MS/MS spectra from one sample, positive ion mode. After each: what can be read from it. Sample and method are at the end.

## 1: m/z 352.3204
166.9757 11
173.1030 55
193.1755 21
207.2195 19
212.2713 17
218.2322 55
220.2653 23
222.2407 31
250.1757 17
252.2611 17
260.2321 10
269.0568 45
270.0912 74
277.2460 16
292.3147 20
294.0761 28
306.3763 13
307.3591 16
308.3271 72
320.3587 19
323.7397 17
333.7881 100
Ion formula probably C20H43NNaO2+. This ion alone may not settle the call. Some main peaks are unassigned, so the spectrum may be mixed. RT 30.7 min.

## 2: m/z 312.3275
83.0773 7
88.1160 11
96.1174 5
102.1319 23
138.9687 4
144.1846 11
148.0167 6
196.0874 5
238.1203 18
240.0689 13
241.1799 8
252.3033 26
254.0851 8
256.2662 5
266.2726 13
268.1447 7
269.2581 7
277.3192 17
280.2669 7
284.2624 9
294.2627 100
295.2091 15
Ion formula probably C20H42NO+. A better scan would help confirm this. Some main peaks are unassigned, so the spectrum may be mixed. RT 30.6 min.

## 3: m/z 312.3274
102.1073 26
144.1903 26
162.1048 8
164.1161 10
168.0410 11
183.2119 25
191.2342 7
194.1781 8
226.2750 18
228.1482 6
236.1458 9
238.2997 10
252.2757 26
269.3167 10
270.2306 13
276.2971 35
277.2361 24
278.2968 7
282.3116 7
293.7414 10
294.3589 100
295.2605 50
Ion formula probably C20H42NO+. A better scan would help confirm this. Some main peaks are unassigned, so the spectrum may be mixed. RT 30.5 min.

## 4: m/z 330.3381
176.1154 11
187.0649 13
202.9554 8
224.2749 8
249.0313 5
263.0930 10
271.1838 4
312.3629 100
Ion formula probably C20H44NO2+. Some main peaks are unassigned, so the spectrum may be mixed. RT 30.8 min.

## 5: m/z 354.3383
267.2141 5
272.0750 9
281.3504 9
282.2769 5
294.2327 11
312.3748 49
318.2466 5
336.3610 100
Ion formula probably C22H44NO2+. A better scan would help confirm this. Some main peaks are unassigned, so the spectrum may be mixed. RT 30.8 min.

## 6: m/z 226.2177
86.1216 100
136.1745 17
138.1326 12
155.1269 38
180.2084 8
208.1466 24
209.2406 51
Ion formula probably C14H28NO+. A better scan would help confirm this. Some main peaks are unassigned, so the spectrum may be mixed. RT 30.7 min.

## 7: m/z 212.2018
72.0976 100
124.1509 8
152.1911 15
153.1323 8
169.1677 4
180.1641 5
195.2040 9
Ion formula probably C13H26NO+. Some main peaks are unassigned, so the spectrum may be mixed. RT 30.6 min.

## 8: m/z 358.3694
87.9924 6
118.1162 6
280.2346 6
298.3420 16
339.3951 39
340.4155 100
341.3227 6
Ion formula probably C22H48NO2+. Some main peaks are unassigned, so the spectrum may be mixed. RT 30.6 min.

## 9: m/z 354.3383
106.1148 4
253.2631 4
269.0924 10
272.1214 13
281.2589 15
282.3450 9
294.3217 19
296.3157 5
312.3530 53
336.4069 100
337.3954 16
Ion formula probably C22H44NO2+. A better scan would help confirm this. Some main peaks are unassigned, so the spectrum may be mixed. RT 30.4 min.

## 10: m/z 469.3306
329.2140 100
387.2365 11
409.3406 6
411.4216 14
Ion formula probably C28H46NaO4+. RT 30.6 min.

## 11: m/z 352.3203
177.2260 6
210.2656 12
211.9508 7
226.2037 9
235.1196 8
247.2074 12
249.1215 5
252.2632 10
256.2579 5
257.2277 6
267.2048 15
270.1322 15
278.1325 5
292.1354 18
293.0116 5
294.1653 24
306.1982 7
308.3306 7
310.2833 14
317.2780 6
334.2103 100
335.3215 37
Ion formula probably C20H43NNaO2+. This ion alone may not settle the call. Some main peaks are unassigned, so the spectrum may be mixed. RT 30.8 min.

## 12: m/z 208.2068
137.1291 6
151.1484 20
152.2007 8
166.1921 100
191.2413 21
Ion formula probably C14H26N+. Some main peaks are unassigned, so the spectrum may be mixed. RT 30.7 min.

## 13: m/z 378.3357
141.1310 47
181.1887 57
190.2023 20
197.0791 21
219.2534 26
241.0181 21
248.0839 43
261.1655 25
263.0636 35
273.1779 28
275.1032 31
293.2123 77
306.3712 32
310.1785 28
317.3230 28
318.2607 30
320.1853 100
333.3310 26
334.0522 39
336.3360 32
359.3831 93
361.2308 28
Ion formula probably C22H45NNaO2+. This ion alone may not settle the call. Some main peaks are unassigned, so the spectrum may be mixed. RT 30.6 min.

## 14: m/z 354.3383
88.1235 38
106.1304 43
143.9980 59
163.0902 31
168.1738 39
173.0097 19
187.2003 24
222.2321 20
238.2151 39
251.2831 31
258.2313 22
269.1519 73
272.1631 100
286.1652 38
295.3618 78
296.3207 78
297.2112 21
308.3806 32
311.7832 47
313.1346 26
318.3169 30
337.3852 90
Ion formula probably C22H44NO2+. Some main peaks are unassigned, so the spectrum may be mixed. RT 30.6 min.

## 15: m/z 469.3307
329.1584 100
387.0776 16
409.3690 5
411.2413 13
Ion formula probably C28H46NaO4+. A better scan would help confirm this. Some main peaks are unassigned, so the spectrum may be mixed. RT 30.5 min.

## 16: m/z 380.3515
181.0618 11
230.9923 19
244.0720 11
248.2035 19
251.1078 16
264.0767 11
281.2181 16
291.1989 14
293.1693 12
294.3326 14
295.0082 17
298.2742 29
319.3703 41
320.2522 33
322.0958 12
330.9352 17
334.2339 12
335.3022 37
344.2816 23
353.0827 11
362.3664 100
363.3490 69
Ion formula probably C22H47NNaO2+. This ion alone may not settle the call. RT 30.5 min.

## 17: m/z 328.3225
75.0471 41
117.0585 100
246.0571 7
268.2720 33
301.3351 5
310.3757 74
Ion formula probably C20H42NO2+. Some main peaks are unassigned, so the spectrum may be mixed. RT 30.6 min.

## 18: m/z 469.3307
171.0342 5
329.2479 100 C22H33O2+ (C6H13NaO2 lost)
384.3262 5
387.1548 13
409.3089 7 C26H42NaO2+ (C2H4O2 lost)
411.2707 12
450.9691 5
Ion formula probably C28H46NaO4+. A better scan would help confirm this. Confidence 0.75. RT 30.8 min.

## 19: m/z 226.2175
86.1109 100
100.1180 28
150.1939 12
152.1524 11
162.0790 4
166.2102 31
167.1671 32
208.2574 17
Ion formula probably C14H28NO+. A better scan would help confirm this. Some main peaks are unassigned, so the spectrum may be mixed. RT 30.5 min.

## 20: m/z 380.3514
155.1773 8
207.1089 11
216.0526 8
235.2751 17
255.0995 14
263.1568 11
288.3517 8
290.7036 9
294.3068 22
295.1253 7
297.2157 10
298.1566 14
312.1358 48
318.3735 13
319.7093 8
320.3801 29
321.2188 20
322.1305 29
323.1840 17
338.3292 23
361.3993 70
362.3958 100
Ion formula C22H47NNaO2+; adduct and structure open. This ion alone may not settle the call. Some main peaks are unassigned, so the spectrum may be mixed. RT 30.8 min.

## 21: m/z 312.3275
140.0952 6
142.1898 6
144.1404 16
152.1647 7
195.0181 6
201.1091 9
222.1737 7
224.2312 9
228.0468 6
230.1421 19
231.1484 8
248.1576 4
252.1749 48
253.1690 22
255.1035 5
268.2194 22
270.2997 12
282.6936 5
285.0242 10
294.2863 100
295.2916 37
Ion formula probably C20H42NO+. A better scan would help confirm this. Some main peaks are unassigned, so the spectrum may be mixed. RT 30.8 min.

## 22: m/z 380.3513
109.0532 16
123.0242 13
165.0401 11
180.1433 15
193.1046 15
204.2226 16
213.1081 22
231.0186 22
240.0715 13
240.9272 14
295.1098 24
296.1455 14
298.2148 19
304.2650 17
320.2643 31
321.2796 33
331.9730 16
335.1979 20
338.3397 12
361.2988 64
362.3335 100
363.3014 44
Ion formula probably C22H47NNaO2+. This ion alone may not settle the call. Some main peaks are unassigned, so the spectrum may be mixed. RT 30.7 min.

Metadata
Organism or sample type: Homo sapiens
MS platform: LTQ Orbitrap Velos
Preparation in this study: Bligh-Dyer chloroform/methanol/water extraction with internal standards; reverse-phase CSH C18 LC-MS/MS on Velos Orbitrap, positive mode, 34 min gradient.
Strain: HEK293T
Treatment: viral protein orf9c plasmid
Material: cells
Time: 48 h
Study: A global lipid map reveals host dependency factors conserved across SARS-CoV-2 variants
